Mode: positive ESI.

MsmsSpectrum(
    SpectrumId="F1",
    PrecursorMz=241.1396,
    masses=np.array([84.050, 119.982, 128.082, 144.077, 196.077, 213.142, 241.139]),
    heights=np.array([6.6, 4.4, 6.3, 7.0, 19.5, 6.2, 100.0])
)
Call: Fragments with one fitting formula: 144.077 C5H10N3O2+, 128.082 C5H10N3O+. No formula scored well. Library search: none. Eluted at 0.4 min.

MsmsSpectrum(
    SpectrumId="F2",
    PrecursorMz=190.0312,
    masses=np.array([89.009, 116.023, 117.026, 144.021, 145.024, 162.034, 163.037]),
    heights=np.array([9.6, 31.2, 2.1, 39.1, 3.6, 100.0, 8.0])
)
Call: Likely calcium adduct ion: CaC6H13NOCl+. Confidence 0.62. Eluted at 1.5 min.

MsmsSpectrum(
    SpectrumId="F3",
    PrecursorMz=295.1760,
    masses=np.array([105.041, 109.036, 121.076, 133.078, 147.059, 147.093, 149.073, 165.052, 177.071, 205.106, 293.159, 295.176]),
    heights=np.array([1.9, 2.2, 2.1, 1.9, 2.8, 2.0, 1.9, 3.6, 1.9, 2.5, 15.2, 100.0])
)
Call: Tentative composition C14H31O2S2+. A better scan would help confirm this. Eluted at 3.3 min.

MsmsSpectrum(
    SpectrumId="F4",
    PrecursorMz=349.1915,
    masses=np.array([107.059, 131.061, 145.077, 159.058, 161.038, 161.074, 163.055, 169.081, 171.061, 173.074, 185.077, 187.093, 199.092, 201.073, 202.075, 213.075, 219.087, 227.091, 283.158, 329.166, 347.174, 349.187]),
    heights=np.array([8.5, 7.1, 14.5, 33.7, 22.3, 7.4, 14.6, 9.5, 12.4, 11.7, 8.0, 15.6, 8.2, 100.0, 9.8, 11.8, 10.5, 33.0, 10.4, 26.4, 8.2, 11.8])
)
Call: Tentative composition C22H25N2O2+. This ion alone may not settle the call. Much of the strong signal is not assigned to this ion. Eluted at 3.6 min.

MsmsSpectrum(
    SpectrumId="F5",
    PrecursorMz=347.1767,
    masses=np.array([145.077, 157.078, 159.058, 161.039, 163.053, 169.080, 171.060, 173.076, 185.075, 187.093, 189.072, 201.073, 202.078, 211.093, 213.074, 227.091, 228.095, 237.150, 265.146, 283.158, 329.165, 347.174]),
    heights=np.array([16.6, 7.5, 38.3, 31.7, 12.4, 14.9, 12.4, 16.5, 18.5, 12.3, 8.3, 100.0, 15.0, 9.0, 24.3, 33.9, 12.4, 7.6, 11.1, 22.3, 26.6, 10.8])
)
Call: Neutral losses: H2O to 329.165. No formula scored well. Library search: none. Eluted at 3.6 min.

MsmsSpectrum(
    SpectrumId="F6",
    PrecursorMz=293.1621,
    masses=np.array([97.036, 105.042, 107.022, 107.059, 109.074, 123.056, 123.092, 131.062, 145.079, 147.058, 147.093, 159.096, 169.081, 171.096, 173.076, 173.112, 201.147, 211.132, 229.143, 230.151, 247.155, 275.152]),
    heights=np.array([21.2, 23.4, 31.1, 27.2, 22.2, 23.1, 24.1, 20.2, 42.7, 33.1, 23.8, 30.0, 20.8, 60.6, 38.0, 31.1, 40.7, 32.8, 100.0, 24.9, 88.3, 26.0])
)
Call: Neutral losses: CH2O2 to 247.155. Fragments with one fitting formula: 123.092 C7H11N2+. No formula scored well. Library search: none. Eluted at 3.6 min.

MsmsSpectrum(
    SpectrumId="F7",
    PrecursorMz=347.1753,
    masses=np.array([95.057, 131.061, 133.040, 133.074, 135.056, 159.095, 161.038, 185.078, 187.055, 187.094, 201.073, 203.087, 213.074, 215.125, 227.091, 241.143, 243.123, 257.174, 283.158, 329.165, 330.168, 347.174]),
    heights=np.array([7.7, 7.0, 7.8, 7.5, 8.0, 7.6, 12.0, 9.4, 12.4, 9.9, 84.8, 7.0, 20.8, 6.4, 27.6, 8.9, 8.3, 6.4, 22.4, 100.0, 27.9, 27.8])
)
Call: Neutral losses: H2O to 329.165, CH2O2 + H2O to 283.158. Ranked ion formulas (unconfirmed): C14H27N4O4S+ 0.70. Top candidate: [M+H]+ of C14H26N4O4S. Under C14H27N4O4S+: fragments: 329.165 C14H25N4O3S+, 283.158 C13H23N4OS+, 159.095 C7H15N2S+, 133.040 C7H5N2O+, 131.061 C8H7N2+. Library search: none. Eluted at 3.9 min.

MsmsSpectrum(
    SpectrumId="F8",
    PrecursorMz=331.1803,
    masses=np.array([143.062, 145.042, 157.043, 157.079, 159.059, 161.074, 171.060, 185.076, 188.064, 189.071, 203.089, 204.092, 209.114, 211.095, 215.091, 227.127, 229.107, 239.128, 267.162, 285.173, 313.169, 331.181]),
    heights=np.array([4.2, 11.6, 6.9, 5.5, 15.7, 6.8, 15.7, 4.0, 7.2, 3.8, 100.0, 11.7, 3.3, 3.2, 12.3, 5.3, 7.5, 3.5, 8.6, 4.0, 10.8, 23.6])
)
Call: Neutral losses: H2O to 313.169. Ranked ion formulas (unconfirmed): C14H27N4O3S+ 0.74. Top candidate: [M+H]+ of C14H26N4O3S. Under C14H27N4O3S+: fragments: 313.169 C14H25N4O2S+, 171.060 C7H11N2OS+, 161.074 C6H13N2OS+, 159.059 C6H11N2OS+, 157.079 C7H13N2S+, 157.043 C6H9N2OS+. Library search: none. Eluted at 4.0 min.

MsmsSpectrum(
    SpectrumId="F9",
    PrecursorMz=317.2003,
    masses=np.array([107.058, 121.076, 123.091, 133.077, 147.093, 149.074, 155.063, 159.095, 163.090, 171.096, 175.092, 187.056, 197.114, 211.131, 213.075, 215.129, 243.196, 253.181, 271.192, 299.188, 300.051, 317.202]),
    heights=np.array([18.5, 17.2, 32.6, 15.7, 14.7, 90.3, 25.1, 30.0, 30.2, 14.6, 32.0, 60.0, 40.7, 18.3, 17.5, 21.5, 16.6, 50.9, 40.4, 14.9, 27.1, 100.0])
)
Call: Fragments with one fitting formula: 121.076 C7H9N2+. No formula scored well. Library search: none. Eluted at 4.1 min.

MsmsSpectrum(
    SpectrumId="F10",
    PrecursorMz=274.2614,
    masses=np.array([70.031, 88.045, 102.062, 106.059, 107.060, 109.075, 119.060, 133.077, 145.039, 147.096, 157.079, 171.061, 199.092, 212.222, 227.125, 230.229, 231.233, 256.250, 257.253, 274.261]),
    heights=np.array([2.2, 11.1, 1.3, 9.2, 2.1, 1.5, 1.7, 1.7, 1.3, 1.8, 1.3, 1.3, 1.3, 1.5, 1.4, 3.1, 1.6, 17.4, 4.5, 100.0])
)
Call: Neutral losses: H2O to 256.250. No formula scored well. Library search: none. Eluted at 4.3 min.

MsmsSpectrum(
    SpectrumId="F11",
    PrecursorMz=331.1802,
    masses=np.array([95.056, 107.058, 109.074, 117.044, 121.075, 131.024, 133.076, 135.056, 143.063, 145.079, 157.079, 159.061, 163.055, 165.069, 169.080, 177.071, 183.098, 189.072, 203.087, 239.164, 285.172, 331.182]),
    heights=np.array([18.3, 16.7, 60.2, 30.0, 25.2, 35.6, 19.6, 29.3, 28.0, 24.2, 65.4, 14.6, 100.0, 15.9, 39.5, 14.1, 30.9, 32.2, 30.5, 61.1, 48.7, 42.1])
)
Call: Fragments with one fitting formula: 133.076 C8H9N2+, 117.044 C7H5N2+. No formula scored well. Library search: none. Eluted at 4.3 min.

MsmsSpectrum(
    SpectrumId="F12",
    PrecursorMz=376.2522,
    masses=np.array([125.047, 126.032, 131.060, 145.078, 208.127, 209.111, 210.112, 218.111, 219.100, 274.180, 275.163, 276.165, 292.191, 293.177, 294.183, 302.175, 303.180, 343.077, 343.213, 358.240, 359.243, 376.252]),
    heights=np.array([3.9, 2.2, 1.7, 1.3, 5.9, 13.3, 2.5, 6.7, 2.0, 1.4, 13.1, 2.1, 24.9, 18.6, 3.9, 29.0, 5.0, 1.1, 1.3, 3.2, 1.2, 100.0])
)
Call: Neutral losses: H2O to 358.240. Fragments with one fitting formula: 131.060 C8H7N2+. No formula scored well. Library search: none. Eluted at 4.5 min.

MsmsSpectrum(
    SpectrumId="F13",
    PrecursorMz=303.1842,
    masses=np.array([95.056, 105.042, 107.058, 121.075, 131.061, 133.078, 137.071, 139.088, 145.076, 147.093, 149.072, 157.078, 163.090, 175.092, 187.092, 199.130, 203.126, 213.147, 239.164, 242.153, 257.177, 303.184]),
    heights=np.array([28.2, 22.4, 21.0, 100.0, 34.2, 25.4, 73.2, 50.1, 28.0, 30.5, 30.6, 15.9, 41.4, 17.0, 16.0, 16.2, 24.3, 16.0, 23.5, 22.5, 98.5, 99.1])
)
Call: Fragments with one fitting formula: 145.076 C9H9N2+. No formula scored well. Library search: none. Eluted at 4.6 min.

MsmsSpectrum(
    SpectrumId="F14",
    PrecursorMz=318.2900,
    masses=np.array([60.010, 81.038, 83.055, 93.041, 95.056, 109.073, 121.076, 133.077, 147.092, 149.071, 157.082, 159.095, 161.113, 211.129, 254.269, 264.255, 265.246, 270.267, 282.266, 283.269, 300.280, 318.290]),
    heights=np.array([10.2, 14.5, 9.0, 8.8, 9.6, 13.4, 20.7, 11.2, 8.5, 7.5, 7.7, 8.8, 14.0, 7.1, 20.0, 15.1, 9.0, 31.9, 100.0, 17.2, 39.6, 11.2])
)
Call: Neutral losses: H2O to 300.280. Fragments with one fitting formula: 147.092 C9H11N2+, 121.076 C7H9N2+. No formula scored well. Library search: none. Eluted at 4.7 min.

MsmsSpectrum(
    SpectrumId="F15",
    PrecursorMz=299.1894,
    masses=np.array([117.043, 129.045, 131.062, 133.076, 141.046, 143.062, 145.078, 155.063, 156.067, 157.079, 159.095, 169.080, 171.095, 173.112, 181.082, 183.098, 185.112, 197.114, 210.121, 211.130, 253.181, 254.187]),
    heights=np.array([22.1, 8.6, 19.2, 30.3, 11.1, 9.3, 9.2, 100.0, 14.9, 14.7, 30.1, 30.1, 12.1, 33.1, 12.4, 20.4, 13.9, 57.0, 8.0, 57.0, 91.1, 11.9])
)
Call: No formula scored well. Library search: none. Eluted at 4.8 min.

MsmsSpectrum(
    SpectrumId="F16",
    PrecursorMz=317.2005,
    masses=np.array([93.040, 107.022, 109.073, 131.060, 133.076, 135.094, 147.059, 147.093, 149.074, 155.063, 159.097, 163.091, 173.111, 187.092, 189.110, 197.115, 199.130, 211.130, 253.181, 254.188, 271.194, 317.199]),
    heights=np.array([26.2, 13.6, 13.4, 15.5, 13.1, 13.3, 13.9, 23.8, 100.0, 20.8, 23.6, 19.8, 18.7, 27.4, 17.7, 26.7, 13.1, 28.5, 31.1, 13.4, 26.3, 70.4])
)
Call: Neutral losses: CH2O2 to 271.194. Fragments with one fitting formula: 133.076 C8H9N2+. No formula scored well. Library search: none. Eluted at 4.8 min.

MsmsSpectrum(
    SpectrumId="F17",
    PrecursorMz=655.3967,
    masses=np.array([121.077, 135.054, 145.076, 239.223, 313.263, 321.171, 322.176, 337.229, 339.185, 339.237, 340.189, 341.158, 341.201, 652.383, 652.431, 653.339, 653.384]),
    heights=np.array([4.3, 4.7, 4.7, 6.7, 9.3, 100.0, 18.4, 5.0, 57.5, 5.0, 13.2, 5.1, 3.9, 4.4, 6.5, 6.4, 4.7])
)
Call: Tentative composition C40H56NaO6+. Eluted at 4.8 min.

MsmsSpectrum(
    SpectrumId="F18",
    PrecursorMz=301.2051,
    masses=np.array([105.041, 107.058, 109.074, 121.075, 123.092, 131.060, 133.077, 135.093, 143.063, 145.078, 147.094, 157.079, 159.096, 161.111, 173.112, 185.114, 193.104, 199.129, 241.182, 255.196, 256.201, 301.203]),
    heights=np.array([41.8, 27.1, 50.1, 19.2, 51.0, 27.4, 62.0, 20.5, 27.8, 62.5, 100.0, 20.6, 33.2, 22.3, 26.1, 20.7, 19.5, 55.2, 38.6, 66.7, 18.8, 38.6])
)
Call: Fragments with one fitting formula: 123.092 C7H11N2+. No formula scored well. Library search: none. Eluted at 5.0 min.

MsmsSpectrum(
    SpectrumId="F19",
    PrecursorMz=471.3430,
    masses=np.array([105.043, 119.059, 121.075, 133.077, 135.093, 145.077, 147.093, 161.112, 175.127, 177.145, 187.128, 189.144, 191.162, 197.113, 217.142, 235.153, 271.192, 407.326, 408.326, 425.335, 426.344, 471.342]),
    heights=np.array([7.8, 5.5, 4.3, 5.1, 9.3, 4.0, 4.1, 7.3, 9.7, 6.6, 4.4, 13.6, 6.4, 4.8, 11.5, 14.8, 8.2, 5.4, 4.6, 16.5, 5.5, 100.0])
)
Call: Neutral losses: CH2O2 + H2O to 407.326. Fragments with one fitting formula: 133.077 C8H9N2+. No formula scored well. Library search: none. Eluted at 5.1 min.

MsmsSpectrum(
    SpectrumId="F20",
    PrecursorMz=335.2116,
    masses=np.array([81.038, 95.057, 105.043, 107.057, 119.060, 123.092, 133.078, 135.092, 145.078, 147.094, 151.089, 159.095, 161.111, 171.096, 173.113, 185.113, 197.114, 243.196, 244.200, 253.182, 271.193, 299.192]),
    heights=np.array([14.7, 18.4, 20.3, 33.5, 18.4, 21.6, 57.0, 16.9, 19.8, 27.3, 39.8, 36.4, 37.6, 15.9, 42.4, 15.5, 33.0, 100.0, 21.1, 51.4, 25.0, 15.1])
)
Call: No formula scored well. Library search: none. Eluted at 5.1 min.

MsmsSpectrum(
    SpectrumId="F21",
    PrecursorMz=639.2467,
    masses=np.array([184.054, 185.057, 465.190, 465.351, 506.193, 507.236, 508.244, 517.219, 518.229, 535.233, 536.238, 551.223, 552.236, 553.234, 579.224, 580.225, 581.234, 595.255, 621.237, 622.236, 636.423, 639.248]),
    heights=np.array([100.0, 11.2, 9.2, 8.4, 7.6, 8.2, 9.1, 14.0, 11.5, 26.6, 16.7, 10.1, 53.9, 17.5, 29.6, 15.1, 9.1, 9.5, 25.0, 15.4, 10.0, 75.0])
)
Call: Ion C35H35N4O8+, likely [M+H]+ of C35H34N4O8; structure open. Eluted at 5.6 min.

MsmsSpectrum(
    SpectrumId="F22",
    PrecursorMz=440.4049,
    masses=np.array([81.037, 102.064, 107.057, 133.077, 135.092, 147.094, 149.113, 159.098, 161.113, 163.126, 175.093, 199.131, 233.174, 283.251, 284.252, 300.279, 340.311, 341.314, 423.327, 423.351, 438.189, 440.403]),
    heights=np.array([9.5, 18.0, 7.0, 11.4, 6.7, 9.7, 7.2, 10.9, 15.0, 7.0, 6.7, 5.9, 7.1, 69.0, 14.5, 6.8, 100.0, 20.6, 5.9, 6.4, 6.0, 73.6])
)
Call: No formula scored well. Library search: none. Eluted at 5.6 min.

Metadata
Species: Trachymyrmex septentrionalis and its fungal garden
Acquired on: impact HD
Latitude and longitude as deposited: 34.69 N, 78.62 W
Extract: dichloromethane:methanol 2:1
Material: fungus garden
Dataset: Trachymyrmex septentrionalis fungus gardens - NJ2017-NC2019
